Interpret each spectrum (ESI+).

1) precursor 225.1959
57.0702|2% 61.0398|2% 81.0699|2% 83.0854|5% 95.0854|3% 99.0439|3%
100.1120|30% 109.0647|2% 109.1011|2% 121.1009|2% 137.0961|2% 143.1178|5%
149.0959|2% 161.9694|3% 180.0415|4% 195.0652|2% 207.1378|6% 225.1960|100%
[M+H]+ of C13H24N2O; best candidate, uncertain: Dicyclohexylurea, O=C(NC1CCCCC1)NC1CCCCC1. (p = 0.68). RT = 301 s.
Peak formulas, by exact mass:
- 57.0702 = C4H9+
- 81.0699 = C6H9+
- 83.0854 = C6H11+
- 95.0854 = C7H11+
- 100.1120 = C6H14N+
- 109.0647 = C7H9O+
- 109.1011 = C8H13+
- 121.1009 = C9H13+
- 137.0961 = C9H13O+
- 143.1178 = C7H15N2O+
- 225.1960 = C13H25N2O+ (precursor)
Chance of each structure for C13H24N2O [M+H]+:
- Dicyclohexylurea, O=C(NC1CCCCC1)NC1CCCCC1 (68%)
- not listed (32%)

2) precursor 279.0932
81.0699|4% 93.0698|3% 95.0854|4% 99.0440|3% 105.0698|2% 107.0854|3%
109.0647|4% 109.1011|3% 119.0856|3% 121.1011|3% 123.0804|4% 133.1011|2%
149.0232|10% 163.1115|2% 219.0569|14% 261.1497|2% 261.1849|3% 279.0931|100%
The ion is C18H16OP+. This scan alone may not settle the call. RT = 299 s

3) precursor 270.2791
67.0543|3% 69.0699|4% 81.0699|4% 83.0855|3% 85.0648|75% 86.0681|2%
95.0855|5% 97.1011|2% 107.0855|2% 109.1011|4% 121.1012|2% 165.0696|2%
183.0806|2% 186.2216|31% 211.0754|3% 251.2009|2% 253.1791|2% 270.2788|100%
Best ion formula, uncertain: C17H36NO+. (p = 0.82). RT = 301 s.
Peak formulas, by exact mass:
- 69.0699 = C5H9+
- 81.0699 = C6H9+
- 83.0855 = C6H11+
- 85.0648 = C5H9O+
- 95.0855 = C7H11+
- 109.1011 = C8H13+
- 186.2216 = C12H28N+
- 270.2788 = C17H36NO+ (precursor)

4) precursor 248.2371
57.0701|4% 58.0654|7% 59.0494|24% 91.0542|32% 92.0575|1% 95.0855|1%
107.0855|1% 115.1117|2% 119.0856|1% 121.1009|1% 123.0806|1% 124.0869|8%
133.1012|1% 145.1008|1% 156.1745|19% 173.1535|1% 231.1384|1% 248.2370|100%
[M]+ of C17H30N, probably Benzyl-dimethyl-octylammonium, CCCCCCCC[N+](C)(C)Cc1ccccc1. Class: Benzene and substituted derivatives. (p = 0.77). RT = 293 s.
Peak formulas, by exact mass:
- 57.0701 = C4H9+
- 58.0654 = C3H8N+ dimethyliminium
- 91.0542 = C7H7+ benzyl/tropylium
- 156.1745 = C10H22N+
- 248.2370 = C17H30N+ (precursor)
Chance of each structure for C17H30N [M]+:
- Benzyl-dimethyl-octylammonium, CCCCCCCC[N+](C)(C)Cc1ccccc1 (77%)
- not listed (23%)

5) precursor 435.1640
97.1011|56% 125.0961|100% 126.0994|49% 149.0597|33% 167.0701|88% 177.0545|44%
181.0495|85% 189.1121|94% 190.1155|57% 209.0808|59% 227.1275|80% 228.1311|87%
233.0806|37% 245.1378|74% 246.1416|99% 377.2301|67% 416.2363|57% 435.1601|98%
Best ion formula, uncertain: C22H27O9+. This ion alone may not settle the call. (p = 0.79). RT = 285 s.
Peak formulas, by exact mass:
- 97.1011 = C7H13+
- 125.0961 = C8H13O+
- 149.0597 = C9H9O2+
- 167.0701 = C9H11O3+
- 177.0545 = C10H9O3+
- 181.0495 = C9H9O4+
- 189.1121 = C9H17O4+
- 209.0808 = C11H13O4+
- 227.1275 = C12H19O4+
- 233.0806 = C13H13O4+
- 245.1378 = C12H21O5+
- 435.1601 = C22H27O9+ (precursor)

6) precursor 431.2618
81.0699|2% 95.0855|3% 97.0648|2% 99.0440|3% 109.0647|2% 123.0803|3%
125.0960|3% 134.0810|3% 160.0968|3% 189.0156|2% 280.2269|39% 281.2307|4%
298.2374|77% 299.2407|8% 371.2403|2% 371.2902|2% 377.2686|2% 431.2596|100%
Best ion formula, uncertain: C20H40NaO8+. This ion alone may not settle the call. RT = 295 s

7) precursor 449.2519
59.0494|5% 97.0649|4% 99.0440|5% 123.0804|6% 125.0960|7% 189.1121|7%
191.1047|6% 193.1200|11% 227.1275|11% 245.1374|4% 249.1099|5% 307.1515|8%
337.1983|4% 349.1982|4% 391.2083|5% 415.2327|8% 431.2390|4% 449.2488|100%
Likely formula C23H38O7 ([M+Na]+, ion C23H38NaO7+). (p = 0.76). RT = 295 s.
Peak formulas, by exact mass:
- 59.0494 = C3H7O+
- 97.0649 = C6H9O+
- 99.0440 = C5H7O2+
- 123.0804 = C8H11O+
- 125.0960 = C8H13O+
- 189.1121 = C9H17O4+
- 191.1047 = C10H16NaO2+
- 193.1200 = C10H18NaO2+
- 227.1275 = C12H19O4+
- 245.1374 = C12H21O5+
- 249.1099 = C12H18NaO4+
- 307.1515 = C15H24NaO5+
- 337.1983 = C17H30NaO5+
- 349.1982 = C18H30NaO5+
- 391.2083 = C20H32NaO6+
- 431.2390 = C23H36NaO6+
- 449.2488 = C23H38NaO7+ (precursor)

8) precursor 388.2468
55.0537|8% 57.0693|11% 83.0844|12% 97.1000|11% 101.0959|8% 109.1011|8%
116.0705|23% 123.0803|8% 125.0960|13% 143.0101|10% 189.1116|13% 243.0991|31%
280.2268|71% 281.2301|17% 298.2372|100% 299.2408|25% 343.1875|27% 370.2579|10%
Best ion formula, uncertain: C16H39NO7P+. This scan alone may not settle the call. RT = 297 s

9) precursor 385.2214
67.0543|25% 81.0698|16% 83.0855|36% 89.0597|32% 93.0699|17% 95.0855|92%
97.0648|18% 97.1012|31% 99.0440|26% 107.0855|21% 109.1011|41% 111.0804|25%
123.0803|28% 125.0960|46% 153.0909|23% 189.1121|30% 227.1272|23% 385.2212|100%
Best ion formula, uncertain: C20H33O7+. This ion alone may not settle the call. (p = 0.71). RT = 294 s.
Peak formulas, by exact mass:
- 67.0543 = C5H7+
- 81.0698 = C6H9+
- 83.0855 = C6H11+
- 89.0597 = C4H9O2+
- 93.0699 = C7H9+
- 95.0855 = C7H11+
- 97.0648 = C6H9O+
- 97.1012 = C7H13+
- 99.0440 = C5H7O2+
- 107.0855 = C8H11+
- 109.1011 = C8H13+
- 111.0804 = C7H11O+
- 123.0803 = C8H11O+
- 125.0960 = C8H13O+
- 153.0909 = C9H13O2+
- 189.1121 = C9H17O4+
- 227.1272 = C12H19O4+
- 385.2212 = C20H33O7+ (precursor)

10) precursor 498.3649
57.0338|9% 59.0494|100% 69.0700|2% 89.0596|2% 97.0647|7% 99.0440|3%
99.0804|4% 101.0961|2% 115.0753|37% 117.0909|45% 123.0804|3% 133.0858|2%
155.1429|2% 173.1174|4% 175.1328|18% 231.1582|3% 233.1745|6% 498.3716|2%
Likely formula C24H48O9 ([M+NH4]+, ion C24H52NO9+). Class: Organooxygen compounds. (p = 0.86). RT = 297 s.
Peak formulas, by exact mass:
- 57.0338 = C3H5O+
- 59.0494 = C3H7O+
- 97.0647 = C6H9O+
- 115.0753 = C6H11O2+
- 117.0909 = C6H13O2+
- 175.1328 = C9H19O3+
- 233.1745 = C12H25O4+

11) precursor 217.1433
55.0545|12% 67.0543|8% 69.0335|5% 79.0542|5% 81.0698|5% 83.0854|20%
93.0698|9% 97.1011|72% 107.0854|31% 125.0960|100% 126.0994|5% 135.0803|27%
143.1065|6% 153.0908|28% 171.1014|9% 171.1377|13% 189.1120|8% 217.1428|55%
[M+H]+ of C11H20O4; best candidate, uncertain: azelaic acid monoethyl ester, CCOC(=O)CCCCCCCC(=O)O. (p = 0.55). RT = 285 s.
Peak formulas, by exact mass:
- 55.0545 = C4H7+
- 67.0543 = C5H7+
- 69.0335 = C4H5O+
- 79.0542 = C6H7+
- 81.0698 = C6H9+
- 83.0854 = C6H11+
- 93.0698 = C7H9+
- 97.1011 = C7H13+
- 107.0854 = C8H11+
- 125.0960 = C8H13O+
- 135.0803 = C9H11O+
- 143.1065 = C8H15O2+
- 153.0908 = C9H13O2+
- 171.1014 = C9H15O3+
- 171.1377 = C10H19O2+
- 189.1120 = C9H17O4+
- 217.1428 = C11H21O4+ (precursor)
Chance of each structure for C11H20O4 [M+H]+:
- azelaic acid monoethyl ester, CCOC(=O)CCCCCCCC(=O)O (55%)
- Undecanedioic acid, O=C(O)CCCCCCCCCC(=O)O (3%)
- not listed (42%)

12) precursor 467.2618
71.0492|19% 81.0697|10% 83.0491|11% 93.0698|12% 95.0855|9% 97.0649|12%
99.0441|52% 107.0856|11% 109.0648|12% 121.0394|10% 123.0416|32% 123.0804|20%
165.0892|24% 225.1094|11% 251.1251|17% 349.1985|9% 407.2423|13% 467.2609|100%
Small ions: 123.0804 C8H11O+, 109.0648 C7H9O+, 107.0856 C8H11+, 99.0441 C5H7O2+, 97.0649 C6H9O+, 95.0855 C7H11+, 93.0698 C7H9+, 83.0491 C5H7O+, 81.0697 C6H9+, 71.0492 C4H7O+. RT = 288 s

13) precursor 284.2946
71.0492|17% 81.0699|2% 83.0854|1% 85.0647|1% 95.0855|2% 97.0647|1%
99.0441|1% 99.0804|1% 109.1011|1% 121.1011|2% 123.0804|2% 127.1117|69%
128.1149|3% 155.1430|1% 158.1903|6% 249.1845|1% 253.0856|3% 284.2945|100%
Best ion formula, uncertain: C18H38NO+. (p = 0.79). RT = 300 s.
Peak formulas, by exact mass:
- 71.0492 = C4H7O+
- 127.1117 = C8H15O+
- 158.1903 = C10H24N+
- 284.2945 = C18H38NO+ (precursor)

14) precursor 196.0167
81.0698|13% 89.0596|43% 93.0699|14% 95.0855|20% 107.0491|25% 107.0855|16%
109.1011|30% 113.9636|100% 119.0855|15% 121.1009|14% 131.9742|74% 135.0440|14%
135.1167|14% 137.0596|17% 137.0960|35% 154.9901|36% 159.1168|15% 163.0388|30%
Probably not a sample metabolite as such: iron adduct ion, FeC6H10N3O+. (p = 0.60). RT = 289 s

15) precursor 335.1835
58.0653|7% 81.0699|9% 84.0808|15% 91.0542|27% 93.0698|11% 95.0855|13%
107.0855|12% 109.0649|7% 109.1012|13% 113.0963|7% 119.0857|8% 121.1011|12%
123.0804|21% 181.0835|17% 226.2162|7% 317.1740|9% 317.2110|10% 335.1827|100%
Losses from the precursor: H2O to 317.1740. Small ions: 123.0804 C8H11O+, 121.1011 C9H13+, 119.0857 C9H11+, 113.0963 C7H13O+, 109.1012 C8H13+, 109.0649 C7H9O+, 107.0855 C8H11+, 95.0855 C7H11+, 93.0698 C7H9+, 91.0542 C7H7+, 84.0808 C5H10N+, 81.0699 C6H9+, 58.0653 C3H8N+. Commonly read as 91.0542 (benzyl or tropylium), 84.0808 (lysine or pipecolate immonium), though other structures fit. RT = 300 s

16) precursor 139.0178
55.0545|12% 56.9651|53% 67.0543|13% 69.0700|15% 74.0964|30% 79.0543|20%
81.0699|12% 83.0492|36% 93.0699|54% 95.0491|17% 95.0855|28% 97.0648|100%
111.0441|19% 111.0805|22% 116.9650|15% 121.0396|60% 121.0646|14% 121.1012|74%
Small ions: 55.0545 C4H7+. RT = 300 s

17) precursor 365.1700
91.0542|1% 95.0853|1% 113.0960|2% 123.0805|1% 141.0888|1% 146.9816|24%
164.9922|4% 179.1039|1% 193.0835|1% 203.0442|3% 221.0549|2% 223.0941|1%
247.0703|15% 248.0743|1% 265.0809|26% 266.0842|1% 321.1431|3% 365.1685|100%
[M+Na]+ of C14H31O7P, probably bis(2-butoxyethyl) 2-hydroxyethyl phosphate, CCCCOCCOP(=O)(OCCO)OCCOCCCC. (p = 0.74). RT = 296 s.
Peak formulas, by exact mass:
- 113.0960 = C7H13O+
- 141.0888 = C6H14NaO2+
- 146.9816 = C2H5NaO4P+
- 164.9922 = C2H7NaO5P+
- 203.0442 = C6H13NaO4P+
- 221.0549 = C6H15NaO5P+
- 247.0703 = C8H17NaO5P+
- 265.0809 = C8H19NaO6P+
- 321.1431 = C12H27NaO6P+
- 365.1685 = C14H31NaO7P+ (precursor)
Chance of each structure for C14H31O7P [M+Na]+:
- bis(2-butoxyethyl) 2-hydroxyethyl phosphate, CCCCOCCOP(=O)(OCCO)OCCOCCCC (74%)
- not listed (26%)

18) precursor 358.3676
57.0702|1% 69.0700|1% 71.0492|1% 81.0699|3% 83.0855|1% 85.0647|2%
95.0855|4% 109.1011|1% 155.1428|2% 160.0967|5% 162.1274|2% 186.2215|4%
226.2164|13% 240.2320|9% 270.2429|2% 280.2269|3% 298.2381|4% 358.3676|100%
Best ion formula, uncertain: C22H48NO2+. This scan alone may not settle the call. RT = 302 s

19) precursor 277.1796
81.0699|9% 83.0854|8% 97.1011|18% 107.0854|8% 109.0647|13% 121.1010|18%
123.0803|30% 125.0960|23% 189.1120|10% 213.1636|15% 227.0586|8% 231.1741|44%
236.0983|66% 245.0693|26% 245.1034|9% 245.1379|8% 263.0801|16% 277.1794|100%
The ion is C17H25O3+. (p = 1.00). RT = 286 s.
Peak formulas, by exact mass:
- 81.0699 = C6H9+
- 83.0854 = C6H11+
- 97.1011 = C7H13+
- 107.0854 = C8H11+
- 109.0647 = C7H9O+
- 121.1010 = C9H13+
- 123.0803 = C8H11O+
- 125.0960 = C8H13O+
- 213.1636 = C16H21+
- 231.1741 = C16H23O+
- 277.1794 = C17H25O3+ (precursor)
Chance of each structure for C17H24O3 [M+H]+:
- 13-Keto-8(14)-Podocarpen-18-oic acid, CC1(C(=O)O)CCCC2(C)C3CCC(=O)C=C3CCC12 (44%)
- not listed (56%)

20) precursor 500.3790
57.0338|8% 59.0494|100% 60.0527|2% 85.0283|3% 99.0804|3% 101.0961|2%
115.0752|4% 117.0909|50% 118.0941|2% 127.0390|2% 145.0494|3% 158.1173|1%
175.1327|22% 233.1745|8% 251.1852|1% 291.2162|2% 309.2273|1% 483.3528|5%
[M+NH4]+ of C24H50O9, probably PPG (8), CC(O)COC(C)COC(C)COC(C)COC(C)COC(C)COC(C)COC(C)CO. Class: Organooxygen compounds. (p = 0.72). RT = 290 s.
Peak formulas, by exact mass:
- 57.0338 = C3H5O+
- 59.0494 = C3H7O+
- 115.0752 = C6H11O2+
- 117.0909 = C6H13O2+
- 175.1327 = C9H19O3+
- 233.1745 = C12H25O4+
- 483.3528 = C24H51O9+
Chance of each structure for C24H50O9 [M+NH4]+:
- PPG (8), CC(O)COC(C)COC(C)COC(C)COC(C)COC(C)COC(C)COC(C)CO (72%)
- CC(O)COC(C)COC(C)COC(C)COCC(C)OCC(C)OCC(C)OCC(C)O (6%)
- not listed (22%)

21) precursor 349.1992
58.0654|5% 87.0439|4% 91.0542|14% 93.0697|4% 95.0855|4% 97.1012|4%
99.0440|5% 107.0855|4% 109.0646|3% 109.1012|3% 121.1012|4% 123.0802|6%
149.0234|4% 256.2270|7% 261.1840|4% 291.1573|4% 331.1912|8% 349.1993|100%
Best ion formula, uncertain: C20H29O5+. This scan alone may not settle the call. (p = 0.60). RT = 297 s.
Peak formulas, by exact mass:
- 87.0439 = C4H7O2+
- 91.0542 = C7H7+
- 93.0697 = C7H9+
- 95.0855 = C7H11+
- 97.1012 = C7H13+
- 99.0440 = C5H7O2+
- 107.0855 = C8H11+
- 109.0646 = C7H9O+
- 109.1012 = C8H13+
- 121.1012 = C9H13+
- 123.0802 = C8H11O+
- 149.0234 = C8H5O3+
- 261.1840 = C17H25O2+
- 331.1912 = C20H27O4+
- 349.1993 = C20H29O5+ (precursor)

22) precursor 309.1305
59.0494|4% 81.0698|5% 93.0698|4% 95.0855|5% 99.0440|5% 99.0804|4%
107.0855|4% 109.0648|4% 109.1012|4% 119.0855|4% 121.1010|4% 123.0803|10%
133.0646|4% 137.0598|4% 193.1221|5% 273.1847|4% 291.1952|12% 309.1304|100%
Best ion formula, uncertain: C14H22NaO6+. (p = 0.56). RT = 305 s.
Peak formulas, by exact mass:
- 59.0494 = C3H7O+
- 81.0698 = C6H9+
- 93.0698 = C7H9+
- 95.0855 = C7H11+
- 99.0440 = C5H7O2+
- 99.0804 = C6H11O+
- 107.0855 = C8H11+
- 109.0648 = C7H9O+
- 109.1012 = C8H13+
- 119.0855 = C9H11+
- 121.1010 = C9H13+
- 123.0803 = C8H11O+
- 133.0646 = C9H9O+
- 137.0598 = C8H9O2+
- 193.1221 = C12H17O2+
- 309.1304 = C14H22NaO6+ (precursor)

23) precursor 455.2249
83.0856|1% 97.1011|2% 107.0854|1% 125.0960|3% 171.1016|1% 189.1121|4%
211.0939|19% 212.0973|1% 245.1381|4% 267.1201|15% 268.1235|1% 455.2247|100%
Best ion formula, uncertain: C21H36NaO9+. RT = 285 s.
Peak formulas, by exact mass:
- 97.1011 = C7H13+
- 125.0960 = C8H13O+
- 171.1016 = C9H15O3+
- 189.1121 = C9H17O4+
- 211.0939 = C9H16NaO4+
- 245.1381 = C12H21O5+
- 267.1201 = C12H20NaO5+
- 455.2247 = C21H36NaO9+ (precursor)

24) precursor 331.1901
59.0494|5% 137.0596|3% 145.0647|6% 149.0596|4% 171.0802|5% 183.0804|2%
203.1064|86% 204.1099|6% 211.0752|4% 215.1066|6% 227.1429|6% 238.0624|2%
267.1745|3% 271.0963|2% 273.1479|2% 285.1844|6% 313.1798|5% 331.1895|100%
[M+H]+ of C20H26O4; a weak lead is 15-Hydroxy-7-oxodehydroabietic acid, CC(C)(O)c1ccc2c(c1)C(=O)CC1C(C)(C(=O)O)CCCC21C or something close to it. (p = 0.56). RT = 289 s.
Peak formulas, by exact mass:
- 59.0494 = C3H7O+
- 145.0647 = C10H9O+
- 149.0596 = C9H9O2+
- 171.0802 = C12H11O+
- 203.1064 = C13H15O2+
- 215.1066 = C14H15O2+
- 227.1429 = C16H19O+
- 267.1745 = C19H23O+
- 285.1844 = C19H25O2+
- 313.1798 = C20H25O3+
- 331.1895 = C20H27O4+ (precursor)
Chance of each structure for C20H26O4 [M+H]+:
- 15-Hydroxy-7-oxodehydroabietic acid, CC(C)(O)c1ccc2c(c1)C(=O)CC1C(C)(C(=O)O)CCCC21C (39%)
- not listed (61%)

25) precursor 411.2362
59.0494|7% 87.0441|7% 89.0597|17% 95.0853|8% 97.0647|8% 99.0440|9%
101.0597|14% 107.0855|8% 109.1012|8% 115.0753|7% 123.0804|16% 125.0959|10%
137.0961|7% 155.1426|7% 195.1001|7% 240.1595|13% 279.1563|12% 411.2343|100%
Small ions: 155.1426 C10H19O+, 137.0961 C9H13O+, 125.0959 C8H13O+, 123.0804 C8H11O+, 115.0753 C6H11O2+, 109.1012 C8H13+, 107.0855 C8H11+, 101.0597 C5H9O2+, 99.0440 C5H7O2+, 97.0647 C6H9O+, 95.0853 C7H11+, 89.0597 C4H9O2+, 87.0441 C4H7O2+, 59.0494 C3H7O+. Commonly read as 89.0597 (polyethylene glycol unit), though other structures fit. Formula candidates: C20H36NaO7+ 0.10. RT = 296 s

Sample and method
Source given for the study: built environment
Instrument: Q Exactive
Sample metadata: method: C18 positive ESI Q Exactive Plus; extract: 50% ethanol; setting: research building; material: cloth surface swab; surface location: floor_office
Project: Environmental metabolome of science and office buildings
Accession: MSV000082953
